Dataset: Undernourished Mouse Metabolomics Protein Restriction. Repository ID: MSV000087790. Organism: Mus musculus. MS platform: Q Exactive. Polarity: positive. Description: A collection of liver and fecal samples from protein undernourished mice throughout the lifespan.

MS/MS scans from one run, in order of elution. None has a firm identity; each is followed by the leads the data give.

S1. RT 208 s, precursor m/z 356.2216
81.0707 4
83.0612 9 C4H7N2+
86.0971 6 C5H12N+
93.0457 5 C5H5N2+
95.0613 14 C5H7N2+
95.0864 2
110.0724 100 C5H8N3+
111.0565 2
112.0881 5 C5H10N3+
156.0783 20
200.1413 2
310.2152 19 C16H28N3O3+
356.2209 88 precursor
Assignment: Likely formula C17H29N3O5 ([M+H]+, ion C17H30N3O5+). Class: Carboxylic acids and derivatives.

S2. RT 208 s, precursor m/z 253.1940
57.0705 4 C4H9+
58.0661 4 C3H8N+
63.0460 2 C2H7O2+
67.0551 4 C5H7+
81.0665 3
81.0707 15 C6H9+
91.0552 3 C7H7+
95.0862 5 C7H11+
105.0708 3 C8H9+
110.1500 2
110.8898 3
112.0781 2
114.0558 5 C5H8NO2+
116.0718 5 C5H10NO2+
123.1181 52 C9H15+
162.0569 8
163.8188 3
180.1037 36 C10H14NO2+
208.0618 5
253.1934 100 precursor
Assignment: Likely formula C14H24N2O2 ([M+H]+, ion C14H25N2O2+). A better scan would help confirm this.
Candidates for C14H24N2O2 [M+H]+, with the chance of each: CC1CC(=O)N(C2CC(C)(C)NC(C)(C)C2)C1=O, p=0.28 | 1-(2,2,6,6-tetramethylpiperidin-4-yl)piperidine-2,6-dione, CC1(C)CC(N2C(=O)CCCC2=O)CC(C)(C)N1, p=0.12 | not listed, p=0.60

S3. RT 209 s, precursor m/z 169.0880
67.0550 2
68.9978 2
79.0550 6 C6H7+
81.0708 13 C6H9+
95.0866 10 C7H11+
109.0659 20 C7H9O+
111.0087 19 C5H3O3+
111.0454 2
123.0817 23 C8H11O+
126.0325 25
141.0560 100 C7H9O3+
151.0765 2
Assignment: Likely formula C9H12O3 ([M+H]+, ion C9H13O3+). A better scan would help confirm this.

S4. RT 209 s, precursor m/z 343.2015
55.0550 9 C4H7+
70.0659 100 C4H8N+
84.0818 8 C5H10N+
86.0973 53 C5H12N+
87.0563 8 C3H7N2O+
116.0720 13 C5H10NO2+
141.1032 17 C7H13N2O+
155.1194 14 C8H15N2O+
200.1411 40
212.1050 14
215.8039 8
228.1363 18 C10H18N3O3+
229.1551 10 C11H21N2O3+
294.9559 9
309.1486 15
325.1850 9 C15H25N4O4+
326.1738 11 C15H24N3O5+
343.1994 13 precursor
Assignment: Likely formula C15H26N4O5 ([M+H]+, ion C15H27N4O5+). Class: Carboxylic acids and derivatives. A better scan would help confirm this.
Candidates for C15H26N4O5 [M+H]+, with the chance of each: Asn-Ile-Pro, CCC(C)C(NC(=O)C(N)CC(N)=O)C(=O)N1CCCC1C(=O)O, p=0.27 | not listed, p=0.73

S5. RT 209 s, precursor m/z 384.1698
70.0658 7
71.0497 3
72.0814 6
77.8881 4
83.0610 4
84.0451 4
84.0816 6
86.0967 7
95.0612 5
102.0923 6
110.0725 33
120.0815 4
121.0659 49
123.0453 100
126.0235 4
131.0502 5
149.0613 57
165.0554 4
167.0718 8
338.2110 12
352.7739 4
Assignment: By mass alone: 95.0612 C5H7N2+, 86.0967 C5H12N+, 84.0816 C5H10N+, 72.0814 C4H10N+, 70.0658 C4H8N+.

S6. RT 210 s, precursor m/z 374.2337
69.0705 3
70.0657 3
84.0453 4
84.0816 6 C5H10N+
86.0973 100 C5H12N+
102.0560 3
120.0816 3
129.1034 5 C6H13N2O+
148.0617 6 C5H10NO4+
199.1825 18 C11H23N2O+
220.1541 2
227.1778 16 C12H23N2O2+
248.7941 2
261.1470 7
Assignment: Likely formula C17H31N3O6 ([M+H]+, ion C17H32N3O6+). A better scan would help confirm this.
Candidates for C17H31N3O6 [M+H]+, with the chance of each: Ile-Ile-Glu, CCC(C)C(N)C(=O)NC(C(=O)NC(CCC(=O)O)C(=O)O)C(C)CC, p=0.12 | Leu-Leu-Glu, CC(C)CC(N)C(=O)NC(CC(C)C)C(=O)NC(CCC(=O)O)C(=O)O, p=0.07 | Ile-Leu-Glu, CCC(C)C(N)C(=O)NC(CC(C)C)C(=O)NC(CCC(=O)O)C(=O)O, p=0.05 | Leu-Ile-Glu, CCC(C)C(NC(=O)C(N)CC(C)C)C(=O)NC(CCC(=O)O)C(=O)O, p=0.04 | not listed, p=0.72

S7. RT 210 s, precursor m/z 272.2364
57.0707 5 C4H9+
58.0659 4 C3H8N+
70.0657 2
72.0451 6 C3H6NO+
72.0815 6 C4H10N+
84.0814 1
85.0656 7 C5H9O+
86.0971 2
100.0767 75 C5H10NO+
114.0924 7 C6H12NO+
142.1241 57 C8H16NO+
156.1399 9 C9H18NO+
254.2244 2
255.2091 3
272.2356 100 precursor
Assignment: Best ion formula, uncertain: C14H30N3O2+. A better scan would help confirm this.

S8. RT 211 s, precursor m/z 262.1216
85.0405 18 C3H5N2O+
118.0662 11 C8H8N+
123.0567 3
130.0665 24 C9H8N+
132.0822 47 C9H10N+
142.0672 2
144.0821 13 C10H10N+
146.0615 54 C9H8NO+
158.0851 3
159.0935 16
169.0774 2
170.0618 15 C8H12NOS+
171.0934 4
187.0882 6 C8H15N2OS+
188.0725 100 C8H14NO2S+
199.0891 3
205.0990 36 C8H17N2O2S+
216.1152 24 C9H18N3OS+
244.1108 12 C10H18N3O2S+
262.1209 28 precursor
Assignment: Best ion formula, uncertain: C10H20N3O3S+.

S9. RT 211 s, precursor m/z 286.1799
67.0551 3
70.0658 100 C4H8N+
75.0558 4 C2H7N2O+
81.0708 4
84.0817 2
86.0973 19 C5H12N+
116.0718 41 C5H10NO2+
123.1182 6 C9H15+
127.0880 22 C6H11N2O+
130.0024 2
130.0872 2
143.1193 10 C7H15N2O+
155.0831 18 C7H11N2O2+
171.1152 3
198.8385 2
225.2679 2
229.1570 3
251.0973 13
256.8054 3
286.1790 13 precursor
Assignment: Likely formula C13H23N3O4 ([M+H]+, ion C13H24N3O4+). A better scan would help confirm this.
Candidates for C13H23N3O4 [M+H]+, with the chance of each: Gly-Ile-Pro, CCC(C)C(NC(=O)CN)C(=O)N1CCCC1C(=O)O, p=0.33 | Gly-Leu-Pro, CC(C)CC(NC(=O)CN)C(=O)N1CCCC1C(=O)O, p=0.03 | not listed, p=0.64

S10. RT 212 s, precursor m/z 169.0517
68.9980 2
79.0551 4
81.0706 11 C6H9+
95.0864 5
98.0372 3
109.0660 18
111.0088 20 C5H3O3+
111.0452 2
123.0816 11
126.0324 24
141.0560 100 C7H9O3+
169.0512 60 precursor
Assignment: [M+H]+ of C8H8O4; best candidate, uncertain: 2,6-Dimethoxyquinone, COC1=CC(=O)C=C(OC)C1=O. Class: Organooxygen compounds.
Candidates for C8H8O4 [M+H]+, with the chance of each: 2,6-Dimethoxyquinone, COC1=CC(=O)C=C(OC)C1=O, p=0.69 | 2,5-Dimethoxy-1,4-benzoquinone, COC1=CC(=O)C(OC)=CC1=O, p=0.08 | 4,5-dimethoxycyclohexa-3,5-diene-1,2-dione, COC1=CC(=O)C(=O)C=C1OC, p=0.07 | 3,5-dimethoxycyclohexa-3,5-diene-1,2-dione, COC1=CC(=O)C(=O)C(OC)=C1, p=0.03 | not listed, p=0.13

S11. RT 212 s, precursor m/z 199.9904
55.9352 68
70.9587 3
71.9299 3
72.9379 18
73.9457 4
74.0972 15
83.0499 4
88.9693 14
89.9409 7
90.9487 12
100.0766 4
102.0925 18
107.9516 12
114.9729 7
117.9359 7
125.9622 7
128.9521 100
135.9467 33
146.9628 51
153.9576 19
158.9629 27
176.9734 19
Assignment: Reads as inorganic or metal-containing ion.

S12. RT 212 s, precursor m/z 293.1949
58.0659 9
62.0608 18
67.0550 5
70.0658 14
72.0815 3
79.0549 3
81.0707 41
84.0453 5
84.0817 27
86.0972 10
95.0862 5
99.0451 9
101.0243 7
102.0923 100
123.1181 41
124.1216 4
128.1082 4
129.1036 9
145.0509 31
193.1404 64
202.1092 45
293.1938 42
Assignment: By mass alone: 123.1181 C9H15+, 95.0862 C7H11+, 86.0972 C5H12N+, 84.0817 C5H10N+, 81.0707 C6H9+, 70.0658 C4H8N+, 62.0608 C2H8NO+, 58.0659 C3H8N+. Often a marker: 84.0817 (lysine or pipecolate immonium); isomers are possible.

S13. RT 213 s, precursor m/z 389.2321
55.0551 6 C4H7+
56.0502 4
60.9152 3
63.0199 3
70.0658 15 C4H8N+
72.0816 14 C4H10N+
82.0658 17 C5H8N+
84.0816 100 C5H10N+
86.0971 11 C5H12N+
96.0818 4
98.0975 17 C6H12N+
128.0719 41 C6H10NO2+
129.1034 5 C6H13N2O+
130.0877 30 C6H12NO2+
142.0875 13 C7H12NO2+
177.9135 5
203.1051 29
389.2315 49 precursor
Assignment: Likely formula C18H32N2O7 ([M+H]+, ion C18H33N2O7+). Class: Carboxylic acids and derivatives. A better scan would help confirm this.

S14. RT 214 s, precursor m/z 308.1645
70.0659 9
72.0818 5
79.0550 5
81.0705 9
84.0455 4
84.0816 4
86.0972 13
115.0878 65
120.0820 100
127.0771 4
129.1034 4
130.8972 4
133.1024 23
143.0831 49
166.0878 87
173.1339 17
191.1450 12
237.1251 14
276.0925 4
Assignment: By mass alone: 115.0878 C5H11N2O+, 86.0972 C5H12N+, 81.0705 C6H9+, 79.0550 C6H7+, 70.0659 C4H8N+.

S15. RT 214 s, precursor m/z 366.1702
69.0707 7 C5H9+
70.0658 9 C4H8N+
72.0814 9 C4H10N+
84.0453 32 C4H6NO+
84.0815 6 C5H10N+
86.0972 100 C5H12N+
102.0561 55 C4H8NO2+
107.0506 4 C7H7O+
120.0820 77 C8H10N+
128.0722 5 C6H10NO2+
136.0771 14 C8H10NO+
155.0831 15 C7H11N2O2+
157.1353 27 C8H17N2O+
165.0561 9 C9H9O3+
166.0880 34 C9H12NO2+
173.0936 48 C7H13N2O3+
182.0829 19 C9H12NO3+
185.1303 36 C9H17N2O2+
201.0889 43 C8H13N2O4+
231.1148 6 C13H15N2O2+
253.1203 14 C12H17N2O4+
277.1204 5 C14H17N2O4+
Assignment: Likely formula C17H23N3O6 ([M+H]+, ion C17H24N3O6+). A better scan would help confirm this.
Candidates for C17H23N3O6 [M+H]+, with the chance of each: Glu-Ala-Phe, CC(NC(=O)C(N)CCC(=O)O)C(=O)NC(Cc1ccccc1)C(=O)O, p=0.39 | Ala-Glu-Phe, CC(N)C(=O)NC(CCC(=O)O)C(=O)NC(Cc1ccccc1)C(=O)O, p=0.04 | not listed, p=0.57

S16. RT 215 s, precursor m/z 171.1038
55.0186 8 C3H3O+
55.0550 45 C4H7+
67.0549 40 C5H7+
72.0451 100
79.0549 18 C6H7+
81.0706 20 C6H9+
83.0497 16 C5H7O+
83.0861 26 C6H11+
87.0448 17 C4H7O2+
89.0718 99
89.9407 19
97.0657 9 C6H9O+
101.0606 14 C5H9O2+
107.0864 22 C8H11+
109.1022 22 C8H13+
111.0453 28 C6H7O2+
111.0814 39 C7H11O+
125.0974 32 C8H13O+
130.9678 9
148.9785 16
153.0923 54 C9H13O2+
171.1028 18 precursor
Assignment: Likely formula C9H14O3 ([M+H]+, ion C9H15O3+).

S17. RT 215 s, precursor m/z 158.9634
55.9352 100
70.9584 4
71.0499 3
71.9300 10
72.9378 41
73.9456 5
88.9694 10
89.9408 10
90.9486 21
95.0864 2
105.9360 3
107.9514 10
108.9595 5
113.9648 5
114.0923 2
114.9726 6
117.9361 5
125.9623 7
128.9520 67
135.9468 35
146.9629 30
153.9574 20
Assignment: Reads as inorganic or metal-containing ion.

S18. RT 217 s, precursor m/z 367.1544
56.0503 4 C3H6N+
84.0816 79 C5H10N+
86.0972 19 C5H12N+
108.0453 3
120.0822 5 C8H10N+
157.1357 6 C8H17N2O+
182.0829 11 C9H12NO3+
184.1140 3
220.0627 5 C11H10NO4+
230.1197 4
238.0734 3
257.1291 9 C15H17N2O2+
258.1148 81 C15H16NO3+
263.1053 4
275.1419 17 C15H19N2O3+
276.1257 7 C15H18NO4+
286.1101 15 C16H16NO4+
303.1366 100 C16H19N2O4+
304.1198 5 C16H18NO5+
321.1476 64 C16H21N2O5+
349.1434 15 C17H21N2O6+
367.1534 36 precursor
Assignment: Likely formula C17H22N2O7 ([M+H]+, ion C17H23N2O7+). A better scan would help confirm this.

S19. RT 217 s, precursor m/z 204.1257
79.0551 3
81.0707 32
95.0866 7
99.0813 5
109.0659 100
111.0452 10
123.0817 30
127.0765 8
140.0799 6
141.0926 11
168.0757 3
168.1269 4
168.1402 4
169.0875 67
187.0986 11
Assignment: Losses from the precursor: NH3 to 187.0986, H2O + NH3 to 169.0875. Tentative formulas, best first: C9H18NO4+, score 0.53. Assuming C9H18NO4+: main product ions: 187.0986 C9H15O4+, 169.0875 C9H13O3+, 141.0926 C8H13O2+, 127.0765 C7H11O2+, 123.0817 C8H11O+, 111.0452 C6H7O2+, 109.0659 C7H9O+, 99.0813 C6H11O+, 95.0866 C7H11+, 81.0707 C6H9+.

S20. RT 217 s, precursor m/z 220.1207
55.0187 9 C3H3O+
72.0415 3
81.0185 3
83.0862 6 C6H11+
91.9035 3
93.0708 21 C7H9+
97.0659 5 C6H9O+
111.0816 24 C7H11O+
115.0763 4
121.0657 8 C8H9O+
139.0768 100 C8H11O2+
141.0554 3
167.0719 69 C9H11O3+
167.1084 5
185.0819 16 C9H13O4+
Assignment: Best ion formula, uncertain: C9H18NO5+. A better scan would help confirm this.

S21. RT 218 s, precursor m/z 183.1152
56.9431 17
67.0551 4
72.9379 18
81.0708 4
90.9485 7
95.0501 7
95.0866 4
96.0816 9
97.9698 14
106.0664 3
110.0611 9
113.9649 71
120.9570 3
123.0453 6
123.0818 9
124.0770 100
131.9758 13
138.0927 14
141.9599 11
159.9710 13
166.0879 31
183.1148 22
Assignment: Best ion formula, uncertain: C9H15N2O2+. A better scan would help confirm this.

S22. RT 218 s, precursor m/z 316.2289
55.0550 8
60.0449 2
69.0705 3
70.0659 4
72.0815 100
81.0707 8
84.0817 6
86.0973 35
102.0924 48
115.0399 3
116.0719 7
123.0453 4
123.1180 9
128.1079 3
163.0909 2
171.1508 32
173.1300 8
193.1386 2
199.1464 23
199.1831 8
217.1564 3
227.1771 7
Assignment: Tentative formulas, best first: C20H30NO2+, score 0.68. If right, neutral C20H29NO2, [M+H]+. Assuming C20H30NO2+: peaks explained: 227.1771 C17H23+, 199.1464 C15H19+, 123.1180 C9H15+, 116.0719 C5H10NO2+, 102.0924 C5H12NO+, 86.0973 C5H12N+, 84.0817 C5H10N+, 81.0707 C6H9+, 72.0815 C4H10N+, 55.0550 C4H7+.
